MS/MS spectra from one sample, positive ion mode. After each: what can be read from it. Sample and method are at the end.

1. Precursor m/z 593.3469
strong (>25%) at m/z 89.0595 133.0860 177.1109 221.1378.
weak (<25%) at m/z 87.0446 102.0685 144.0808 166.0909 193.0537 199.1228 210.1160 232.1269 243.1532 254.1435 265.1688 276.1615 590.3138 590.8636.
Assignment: Fragments with one fitting formula: 144.0808 C10H10N+, 89.0595 C4H9O2+, 87.0446 C4H7O2+. Often a marker: 89.0595 (polyethylene glycol unit); isomers are possible. tR 226 s.

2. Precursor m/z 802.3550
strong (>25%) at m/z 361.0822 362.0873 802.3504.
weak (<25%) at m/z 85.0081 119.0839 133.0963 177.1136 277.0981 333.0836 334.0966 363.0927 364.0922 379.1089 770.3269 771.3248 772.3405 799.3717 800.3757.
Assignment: Ion formula probably C43H52N3O12+. Confidence 0.58. tR 343 s.
Fragment ions: 802.3504 C43H52N3O12+ precursor | 772.3405 C42H50N3O11+ (loss of CH2O) | 770.3269 C42H48N3O11+ (loss of CH4O) | 362.0873 C17H16NO8+ | 361.0822 C20H13N2O5+

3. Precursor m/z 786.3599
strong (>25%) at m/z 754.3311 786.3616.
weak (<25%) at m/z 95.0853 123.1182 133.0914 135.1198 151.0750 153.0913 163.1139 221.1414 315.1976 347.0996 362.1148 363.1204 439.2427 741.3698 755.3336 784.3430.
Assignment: [M+H]+ of C43H51N3O11, probably Rifaximin, COC1C=COC2(C)Oc3c(C)c(O)c4c(O)c(c5c(nc6cc(C)ccn65)c4c3C2=O)NC(=O)C(C)=CC=CC(C)C(O)C(C)C(O)C(C)C(OC(C)=O)C1C. Confidence 0.76. tR 349 s.
Fragment ions: 786.3616 C43H52N3O11+ precursor | 754.3311 C42H48N3O10+ (loss of CH4O) | 347.0996 C17H17NO7+• | 315.1976 C23H25N+• | 153.0913 C9H13O2+ | 151.0750 C9H11O2+ | 95.0853 C7H11+
Candidates for C43H51N3O11 [M+H]+, with the chance of each: Rifaximin, COC1C=COC2(C)Oc3c(C)c(O)c4c(O)c(c5c(nc6cc(C)ccn65)c4c3C2=O)NC(=O)C(C)=CC=CC(C)C(O)C(C)C(O)C(C)C(OC(C)=O)C1C, p=0.76 | COC1C=COC2(C)Oc3c(C)c(O)c4c(c3C2=O)C(N)=C(Nc2ccccc2)C(=NC(=O)C(C)=CC=CC(C)C(O)C(C)C(O)C(C)C(OC(C)=O)C1C)C4=O, p=0.09 | COC(=O)C1C(C)C(OC)C=COC2(C)Oc3c(C)c(O)c4c(O)c(c5c(nc6cc(C)ccn65)c4c3C2=O)NC(=O)C(C)=CC=CC(C)C(O)C(C)C(O)C1C, p=0.05 | not listed, p=0.10

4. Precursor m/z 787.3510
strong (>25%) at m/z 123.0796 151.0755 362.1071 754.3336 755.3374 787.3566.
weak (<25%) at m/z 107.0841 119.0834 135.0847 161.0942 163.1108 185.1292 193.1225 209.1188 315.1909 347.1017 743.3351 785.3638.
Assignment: No confident match or formula. tR 350 s.

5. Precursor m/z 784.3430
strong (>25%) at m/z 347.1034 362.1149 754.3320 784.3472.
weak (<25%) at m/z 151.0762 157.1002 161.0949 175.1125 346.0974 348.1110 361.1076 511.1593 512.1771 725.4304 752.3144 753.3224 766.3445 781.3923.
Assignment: Losses from the precursor: CH2O to 754.3320, CH4O to 752.3144. Fragments with one fitting formula: 157.1002 C12H13+. tR 365 s.

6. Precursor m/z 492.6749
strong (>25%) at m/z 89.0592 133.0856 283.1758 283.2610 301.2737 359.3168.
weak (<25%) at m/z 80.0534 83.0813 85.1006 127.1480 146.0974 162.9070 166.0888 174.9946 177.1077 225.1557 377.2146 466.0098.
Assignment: Fragments with one fitting formula: 127.1480 C9H19+, 89.0592 C4H9O2+, 85.1006 C6H13+. Often a marker: 89.0592 (polyethylene glycol unit); isomers are possible. tR 451 s.

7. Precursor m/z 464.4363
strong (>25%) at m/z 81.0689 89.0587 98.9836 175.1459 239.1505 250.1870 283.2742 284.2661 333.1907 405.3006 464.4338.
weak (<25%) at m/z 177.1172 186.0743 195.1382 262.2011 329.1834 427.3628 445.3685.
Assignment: Fragments with one fitting formula: 89.0587 C4H9O2+, 81.0689 C6H9+. Often a marker: 89.0587 (polyethylene glycol unit); isomers are possible. tR 481 s.

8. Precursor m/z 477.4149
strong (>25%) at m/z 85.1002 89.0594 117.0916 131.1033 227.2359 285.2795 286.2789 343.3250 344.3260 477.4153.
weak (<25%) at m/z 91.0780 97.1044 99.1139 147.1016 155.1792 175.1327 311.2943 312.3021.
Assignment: Ion formula probably C27H57O6+. Confidence 0.59. tR 489 s.
Fragment ions: 477.4153 C27H57O6+ precursor | 285.2795 C18H37O2+ | 227.2359 C15H31O+ | 175.1327 C9H19O3+ | 155.1792 C11H23+ | 147.1016 C7H15O3+ | 117.0916 C6H13O2+ | 85.1002 C6H13+
Candidates for C27H56O6 [M+H]+, with the chance of each: CCCCCCCCCCCCCCOCC(C)OCC(C)OCC(C)OCCOCCO, p=0.15 | CCCCCCCCCCCCOC(C)COC(C)COC(C)COC(C)COC(C)CO, p=0.11 | CCCCCCCCCCCCCCCCCCOCC(O)COCCOCCOCCO, p=0.05 | CCCCCCOCCOCCOCCOCCOCCOCCCC(CCC)CCCC, p=0.04 | CC(C)CCCCCCCCCCCCCOC(C)COCCOCCOCCOCCO, p=0.04 | not listed, p=0.61

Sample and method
Organism: Homo sapiens
MS platform: maXis impact HD
Method: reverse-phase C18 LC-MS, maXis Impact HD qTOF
Material: stool (fecal swab)
Extract: 90% ethanol-water
Title: American Gut Phase 1 - Metabolomics
MassIVE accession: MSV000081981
